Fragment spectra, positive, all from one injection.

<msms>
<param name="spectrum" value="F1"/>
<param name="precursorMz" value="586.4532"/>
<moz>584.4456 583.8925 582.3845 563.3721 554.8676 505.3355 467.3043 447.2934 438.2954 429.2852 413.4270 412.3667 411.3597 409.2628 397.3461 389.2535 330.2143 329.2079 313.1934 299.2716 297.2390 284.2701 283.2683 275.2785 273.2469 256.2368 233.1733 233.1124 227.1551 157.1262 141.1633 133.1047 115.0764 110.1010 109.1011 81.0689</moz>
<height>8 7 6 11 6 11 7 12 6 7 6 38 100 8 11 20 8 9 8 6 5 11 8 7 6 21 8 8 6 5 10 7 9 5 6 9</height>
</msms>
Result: Tentative composition C37H61O5+. The selected precursor is its M+1 isotope peak. It comes off at 535 s.

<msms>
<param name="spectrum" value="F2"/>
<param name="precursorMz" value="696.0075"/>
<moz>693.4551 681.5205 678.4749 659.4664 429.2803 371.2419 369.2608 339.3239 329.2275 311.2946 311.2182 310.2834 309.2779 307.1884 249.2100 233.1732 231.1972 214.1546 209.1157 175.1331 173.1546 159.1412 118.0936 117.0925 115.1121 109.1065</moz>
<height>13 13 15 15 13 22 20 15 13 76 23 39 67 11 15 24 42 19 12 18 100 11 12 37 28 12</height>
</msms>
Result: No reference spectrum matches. No formula scored well. Fragments with one fitting formula: 173.1546 C10H21O2+, 115.1121 C7H15O+. It comes off at 536 s.

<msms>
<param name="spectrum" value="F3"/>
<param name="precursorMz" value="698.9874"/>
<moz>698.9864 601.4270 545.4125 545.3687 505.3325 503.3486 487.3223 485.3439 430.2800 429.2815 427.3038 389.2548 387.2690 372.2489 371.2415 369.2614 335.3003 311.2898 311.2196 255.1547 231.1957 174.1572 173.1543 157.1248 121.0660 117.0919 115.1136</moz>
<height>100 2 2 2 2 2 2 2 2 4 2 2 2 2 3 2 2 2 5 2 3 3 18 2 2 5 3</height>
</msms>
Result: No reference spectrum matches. No formula scored well. Fragments with one fitting formula: 173.1543 C10H21O2+, 117.0919 C6H13O2+. It comes off at 537 s.

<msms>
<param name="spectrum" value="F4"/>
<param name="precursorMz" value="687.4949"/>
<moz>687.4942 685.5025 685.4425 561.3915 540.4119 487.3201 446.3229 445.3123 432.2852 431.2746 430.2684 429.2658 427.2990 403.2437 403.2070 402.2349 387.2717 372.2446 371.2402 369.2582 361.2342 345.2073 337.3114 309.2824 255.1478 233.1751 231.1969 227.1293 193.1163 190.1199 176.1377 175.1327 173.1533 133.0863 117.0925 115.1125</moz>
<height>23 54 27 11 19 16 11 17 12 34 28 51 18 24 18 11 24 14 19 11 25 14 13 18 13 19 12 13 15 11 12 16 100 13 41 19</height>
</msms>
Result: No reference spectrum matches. No formula scored well. Fragments with one fitting formula: 133.0863 C6H13O3+, 115.1125 C7H15O+. It comes off at 539 s.

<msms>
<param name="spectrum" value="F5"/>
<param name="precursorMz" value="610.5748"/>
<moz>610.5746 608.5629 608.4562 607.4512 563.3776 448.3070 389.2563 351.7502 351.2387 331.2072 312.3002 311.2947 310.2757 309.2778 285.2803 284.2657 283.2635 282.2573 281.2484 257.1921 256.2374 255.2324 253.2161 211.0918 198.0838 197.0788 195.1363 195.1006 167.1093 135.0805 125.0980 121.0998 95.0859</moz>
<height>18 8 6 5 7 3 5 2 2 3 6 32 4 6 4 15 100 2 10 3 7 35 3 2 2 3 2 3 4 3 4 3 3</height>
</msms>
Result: Main product ions: 311.2947 C20H39O2+, 310.2757 C19H36NO2+, 309.2778 C20H37O2+, 283.2635 C18H35O2+, 281.2484 C18H33O2+, 255.2324 C16H31O2+. Tentative composition C38H76NO4+. It comes off at 540 s.
Candidates for C38H76NO4 [M]+, with the chance of each: bis(2-hexadecanoyloxyethyl)-dimethylazanium, CCCCCCCCCCCCCCCC(=O)OCC[N+](C)(C)CCOC(=O)CCCCCCCCCCCCCCC (0.31) | other (0.69)

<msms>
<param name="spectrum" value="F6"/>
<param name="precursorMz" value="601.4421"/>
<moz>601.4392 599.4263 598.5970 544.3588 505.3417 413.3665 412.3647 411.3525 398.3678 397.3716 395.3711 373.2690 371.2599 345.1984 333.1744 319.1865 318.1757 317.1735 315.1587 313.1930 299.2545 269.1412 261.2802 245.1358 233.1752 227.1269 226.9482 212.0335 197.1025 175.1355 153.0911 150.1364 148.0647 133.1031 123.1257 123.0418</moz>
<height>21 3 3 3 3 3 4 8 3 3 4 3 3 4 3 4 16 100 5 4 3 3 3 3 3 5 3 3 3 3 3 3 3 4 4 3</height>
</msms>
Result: Tentative composition C37H61O6+. This scan alone may not settle the call. It comes off at 541 s.

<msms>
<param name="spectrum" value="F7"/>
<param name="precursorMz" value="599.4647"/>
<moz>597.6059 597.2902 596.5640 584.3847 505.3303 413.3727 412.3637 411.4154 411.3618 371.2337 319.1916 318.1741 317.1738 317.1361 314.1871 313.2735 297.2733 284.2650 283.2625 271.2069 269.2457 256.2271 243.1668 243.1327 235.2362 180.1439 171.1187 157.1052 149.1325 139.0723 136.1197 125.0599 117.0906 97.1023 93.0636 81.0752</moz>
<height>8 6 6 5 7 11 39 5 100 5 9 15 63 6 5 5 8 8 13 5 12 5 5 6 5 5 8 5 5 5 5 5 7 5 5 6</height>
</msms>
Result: Tentative composition C38H63O5+. This scan alone may not settle the call. It comes off at 545 s.
Candidates for C38H62O5 [M+H]+, with the chance of each: CCC(CCC(C)C1CCC2C3C(=O)C=C4CC(OC(=O)CCCCCCCC(=O)O)CCC4(C)C3CCC12C)C(C)C (in silico) (0.10) | other (0.90)

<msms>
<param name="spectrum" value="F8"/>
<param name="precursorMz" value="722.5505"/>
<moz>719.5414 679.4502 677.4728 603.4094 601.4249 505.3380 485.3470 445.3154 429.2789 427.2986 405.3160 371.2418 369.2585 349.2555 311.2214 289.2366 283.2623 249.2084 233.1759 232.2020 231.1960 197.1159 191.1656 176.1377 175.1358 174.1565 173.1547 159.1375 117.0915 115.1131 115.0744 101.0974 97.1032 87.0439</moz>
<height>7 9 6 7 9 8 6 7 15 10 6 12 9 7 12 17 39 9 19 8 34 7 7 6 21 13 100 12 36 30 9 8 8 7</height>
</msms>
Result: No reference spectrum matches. Formula candidates: C42H77NO6P+ 0.22. Fragments with one fitting formula: 173.1547 C10H21O2+, 117.0915 C6H13O2+, 87.0439 C4H7O2+. It comes off at 547 s.

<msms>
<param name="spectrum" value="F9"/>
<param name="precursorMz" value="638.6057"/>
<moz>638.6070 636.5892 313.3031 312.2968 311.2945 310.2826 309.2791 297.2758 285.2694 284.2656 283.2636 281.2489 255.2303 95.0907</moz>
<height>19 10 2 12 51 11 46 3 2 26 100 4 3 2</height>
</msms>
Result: Main product ions: 311.2945 C20H39O2+, 309.2791 C20H37O2+, 283.2636 C18H35O2+. Tentative composition C40H80NO4+. It comes off at 551 s.

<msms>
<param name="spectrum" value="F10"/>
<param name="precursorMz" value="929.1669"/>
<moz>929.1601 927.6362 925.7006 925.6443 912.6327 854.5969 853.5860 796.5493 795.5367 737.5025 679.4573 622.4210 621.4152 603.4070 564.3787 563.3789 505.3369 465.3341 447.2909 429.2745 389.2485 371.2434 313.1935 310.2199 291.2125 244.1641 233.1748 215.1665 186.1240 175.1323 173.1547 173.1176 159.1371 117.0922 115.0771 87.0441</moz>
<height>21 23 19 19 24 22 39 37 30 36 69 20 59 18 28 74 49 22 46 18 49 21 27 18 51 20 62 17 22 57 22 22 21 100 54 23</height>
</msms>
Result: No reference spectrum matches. No formula scored well. Fragments with one fitting formula: 173.1547 C10H21O2+, 87.0441 C4H7O2+. It comes off at 553 s.

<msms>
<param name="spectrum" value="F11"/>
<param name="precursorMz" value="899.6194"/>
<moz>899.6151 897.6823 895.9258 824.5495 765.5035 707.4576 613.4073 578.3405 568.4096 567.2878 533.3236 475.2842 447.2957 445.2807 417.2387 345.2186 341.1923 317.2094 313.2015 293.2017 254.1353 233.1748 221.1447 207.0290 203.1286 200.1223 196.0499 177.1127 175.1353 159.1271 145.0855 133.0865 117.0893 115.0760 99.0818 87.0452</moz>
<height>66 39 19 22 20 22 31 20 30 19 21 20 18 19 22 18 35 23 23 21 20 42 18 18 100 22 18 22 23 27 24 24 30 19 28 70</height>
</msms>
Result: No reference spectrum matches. No formula scored well. Fragments with one fitting formula: 133.0865 C6H13O3+, 115.0760 C6H11O2+. It comes off at 553 s.

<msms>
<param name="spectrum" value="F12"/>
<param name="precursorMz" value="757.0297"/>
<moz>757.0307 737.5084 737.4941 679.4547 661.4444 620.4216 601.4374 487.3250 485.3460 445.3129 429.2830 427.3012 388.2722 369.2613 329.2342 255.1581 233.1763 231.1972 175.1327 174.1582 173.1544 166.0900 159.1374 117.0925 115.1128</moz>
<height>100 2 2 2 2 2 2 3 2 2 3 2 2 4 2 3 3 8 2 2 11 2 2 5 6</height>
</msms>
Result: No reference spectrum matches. No formula scored well. Fragments with one fitting formula: 173.1544 C10H21O2+, 115.1128 C7H15O+. It comes off at 556 s.

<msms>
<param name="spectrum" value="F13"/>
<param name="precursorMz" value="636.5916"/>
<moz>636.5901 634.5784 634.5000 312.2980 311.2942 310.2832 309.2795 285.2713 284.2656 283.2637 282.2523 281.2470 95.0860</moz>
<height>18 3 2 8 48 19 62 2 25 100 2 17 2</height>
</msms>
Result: Assigned ions: 311.2942 C20H39O2+, 309.2795 C20H37O2+, 283.2637 C18H35O2+, 281.2470 C18H33O2+. Likely formula C40H78NO4 ([M]+, ion C40H78NO4+). Class: Fatty Acyls. It comes off at 559 s.
Candidates for C40H78NO4 [M]+, with the chance of each: CCCCCCCCC=CCCCCCCCC(=O)OCC[N+](C)(C)CCOC(=O)CCCCCCCCCCCCCCC (in silico) (0.21) | other (0.79)

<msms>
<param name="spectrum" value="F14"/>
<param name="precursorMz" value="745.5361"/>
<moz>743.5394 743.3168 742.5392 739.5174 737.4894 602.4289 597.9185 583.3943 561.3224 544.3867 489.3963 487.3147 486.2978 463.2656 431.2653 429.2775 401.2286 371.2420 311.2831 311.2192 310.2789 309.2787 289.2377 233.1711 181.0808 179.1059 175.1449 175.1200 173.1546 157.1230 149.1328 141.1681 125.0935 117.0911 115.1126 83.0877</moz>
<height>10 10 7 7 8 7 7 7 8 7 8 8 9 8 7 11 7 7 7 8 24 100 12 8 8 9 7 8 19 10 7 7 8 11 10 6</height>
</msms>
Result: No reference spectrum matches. No formula scored well. Fragments with one fitting formula: 173.1546 C10H21O2+, 157.1230 C9H17O2+, 149.1328 C11H17+, 115.1126 C7H15O+. It comes off at 559 s.

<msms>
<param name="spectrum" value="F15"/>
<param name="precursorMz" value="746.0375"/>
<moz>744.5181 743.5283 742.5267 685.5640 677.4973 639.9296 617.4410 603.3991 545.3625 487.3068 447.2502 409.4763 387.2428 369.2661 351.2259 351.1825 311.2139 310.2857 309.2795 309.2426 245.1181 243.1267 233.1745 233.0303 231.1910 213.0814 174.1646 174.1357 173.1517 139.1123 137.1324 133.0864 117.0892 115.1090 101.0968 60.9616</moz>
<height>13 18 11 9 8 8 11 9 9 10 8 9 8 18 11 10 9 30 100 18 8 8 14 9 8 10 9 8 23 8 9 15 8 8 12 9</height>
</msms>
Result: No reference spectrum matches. No formula scored well. Fragments with one fitting formula: 139.1123 C9H15O+, 137.1324 C10H17+, 133.0864 C6H13O3+, 101.0968 C6H13O+. It comes off at 561 s.

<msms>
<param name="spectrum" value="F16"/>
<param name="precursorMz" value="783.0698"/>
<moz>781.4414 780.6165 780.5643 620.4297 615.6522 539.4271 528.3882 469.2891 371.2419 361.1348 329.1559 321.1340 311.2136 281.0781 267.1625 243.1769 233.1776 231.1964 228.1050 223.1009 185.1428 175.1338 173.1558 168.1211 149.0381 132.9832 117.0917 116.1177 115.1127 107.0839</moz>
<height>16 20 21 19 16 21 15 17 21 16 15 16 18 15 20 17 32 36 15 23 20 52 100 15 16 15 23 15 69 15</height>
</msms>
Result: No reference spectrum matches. No formula scored well. Fragments with one fitting formula: 117.0917 C6H13O2+, 115.1127 C7H15O+. It comes off at 564 s.

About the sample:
Organism: Homo sapiens
Instrument: maXis
Sample metadata: material: hand skin swab; clinical group: transplant recipients, chronic illness; treatment: immunosuppressant therapy after organ transplant; method: reverse phase C18, ESI positive, maXis Impact HD; extract: methanol 100%; time: lab visit; side: Right
Title: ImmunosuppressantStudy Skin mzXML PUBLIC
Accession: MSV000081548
